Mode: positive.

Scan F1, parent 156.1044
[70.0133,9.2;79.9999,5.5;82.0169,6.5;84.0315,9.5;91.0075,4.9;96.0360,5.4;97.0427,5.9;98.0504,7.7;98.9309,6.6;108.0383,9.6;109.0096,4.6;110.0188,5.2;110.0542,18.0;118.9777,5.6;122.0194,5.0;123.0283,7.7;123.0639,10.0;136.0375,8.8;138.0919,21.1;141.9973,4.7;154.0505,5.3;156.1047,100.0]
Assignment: Small ions: 138.0919 C8H12NO+. Elutes at 0.4 min.

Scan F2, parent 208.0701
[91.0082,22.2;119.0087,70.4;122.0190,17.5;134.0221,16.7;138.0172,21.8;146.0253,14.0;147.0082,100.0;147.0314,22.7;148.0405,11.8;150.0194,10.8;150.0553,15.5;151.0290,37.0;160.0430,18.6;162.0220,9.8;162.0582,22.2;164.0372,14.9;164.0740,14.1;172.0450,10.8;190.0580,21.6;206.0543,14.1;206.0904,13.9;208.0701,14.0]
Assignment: Mass differences fit H2O to 190.0580. Elutes at 2.2 min.

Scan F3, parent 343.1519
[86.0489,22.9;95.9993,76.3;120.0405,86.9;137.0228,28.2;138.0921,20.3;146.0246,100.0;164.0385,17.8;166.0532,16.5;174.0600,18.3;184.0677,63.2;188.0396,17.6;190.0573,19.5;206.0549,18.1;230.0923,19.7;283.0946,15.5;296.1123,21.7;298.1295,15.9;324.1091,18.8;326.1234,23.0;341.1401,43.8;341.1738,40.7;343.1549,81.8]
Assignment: Mass differences fit NH3 to 326.1234, CH3NO to 298.1295. Small ions: 138.0921 C8H12NO+. Elutes at 3.1 min.

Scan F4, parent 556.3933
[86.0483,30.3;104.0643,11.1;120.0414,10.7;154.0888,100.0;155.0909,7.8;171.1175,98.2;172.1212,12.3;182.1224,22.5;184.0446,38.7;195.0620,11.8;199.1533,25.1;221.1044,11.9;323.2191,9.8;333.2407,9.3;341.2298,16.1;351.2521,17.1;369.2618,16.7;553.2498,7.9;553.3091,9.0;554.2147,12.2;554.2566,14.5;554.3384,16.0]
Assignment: Small ions: 171.1175 C13H15+. Elutes at 3.8 min.

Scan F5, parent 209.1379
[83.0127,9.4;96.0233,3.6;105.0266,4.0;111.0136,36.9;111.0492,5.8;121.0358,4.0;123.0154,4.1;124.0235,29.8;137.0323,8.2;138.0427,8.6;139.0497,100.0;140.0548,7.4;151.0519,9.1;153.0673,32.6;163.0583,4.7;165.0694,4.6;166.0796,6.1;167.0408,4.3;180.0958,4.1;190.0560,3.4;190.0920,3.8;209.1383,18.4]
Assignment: Not annotated. Elutes at 3.9 min.

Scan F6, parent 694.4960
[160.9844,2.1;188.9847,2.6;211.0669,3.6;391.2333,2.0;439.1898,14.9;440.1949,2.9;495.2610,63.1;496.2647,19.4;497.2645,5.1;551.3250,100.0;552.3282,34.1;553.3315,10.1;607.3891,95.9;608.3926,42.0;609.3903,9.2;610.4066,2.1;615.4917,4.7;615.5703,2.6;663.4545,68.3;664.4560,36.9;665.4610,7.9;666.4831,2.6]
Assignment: Mass differences fit CH5N to 663.4545. Formula candidates: C36H72NO9S+, score 0.16. Elutes at 8.9 min.

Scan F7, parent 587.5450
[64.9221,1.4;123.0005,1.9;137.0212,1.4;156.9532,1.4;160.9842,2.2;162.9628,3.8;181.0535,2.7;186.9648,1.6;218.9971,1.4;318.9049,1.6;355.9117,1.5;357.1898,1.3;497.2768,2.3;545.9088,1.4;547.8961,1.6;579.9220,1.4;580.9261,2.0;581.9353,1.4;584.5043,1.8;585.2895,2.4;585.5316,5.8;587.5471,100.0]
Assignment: Likely inorganic or metal-containing ion. A better scan would help confirm this. Elutes at 9.0 min.

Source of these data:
Organisms in the study include: Paenibacillus peoriae KCTC 3763, Pseudomonas fluorescens
MS platform: impact HD
Preparation in this study: Extraction with 50% methanol-water; UPLC with Kinetex 1.7 um C18 column (50x2.1 mm); Bruker Maxis Impact Q-TOF, ESI positive mode, MS/MS.
Sample: time: day 4; extract: 50% methanol in water; material: ground coffee culture extract
Data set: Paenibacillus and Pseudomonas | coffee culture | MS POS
